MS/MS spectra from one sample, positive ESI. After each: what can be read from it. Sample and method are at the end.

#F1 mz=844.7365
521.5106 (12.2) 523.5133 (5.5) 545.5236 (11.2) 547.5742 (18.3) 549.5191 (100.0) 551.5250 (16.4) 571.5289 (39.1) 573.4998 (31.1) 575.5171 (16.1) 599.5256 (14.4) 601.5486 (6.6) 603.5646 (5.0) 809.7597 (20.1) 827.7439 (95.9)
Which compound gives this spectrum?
Tentative composition C53H98NO6+. It comes off at 26.8 min.

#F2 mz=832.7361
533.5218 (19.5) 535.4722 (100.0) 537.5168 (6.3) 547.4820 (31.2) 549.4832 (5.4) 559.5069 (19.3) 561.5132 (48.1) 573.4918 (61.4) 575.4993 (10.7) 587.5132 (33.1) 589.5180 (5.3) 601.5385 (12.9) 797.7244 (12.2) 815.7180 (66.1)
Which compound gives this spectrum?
The ion is C52H98NO6+. It comes off at 26.8 min.

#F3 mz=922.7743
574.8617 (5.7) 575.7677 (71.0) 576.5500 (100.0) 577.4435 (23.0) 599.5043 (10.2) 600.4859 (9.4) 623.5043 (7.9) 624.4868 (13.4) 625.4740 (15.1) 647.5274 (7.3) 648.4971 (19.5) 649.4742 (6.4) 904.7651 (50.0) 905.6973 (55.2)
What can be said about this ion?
Tentative composition C59H102NO6+. The selected precursor is its M+2 isotope peak. It comes off at 26.8 min.

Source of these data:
Source: Homo sapiens
Sample metadata: extract: modified Folch chloroform/methanol; material: plasma; method: LC-MS positive mode, Orbitrap Velos, CSH column
Data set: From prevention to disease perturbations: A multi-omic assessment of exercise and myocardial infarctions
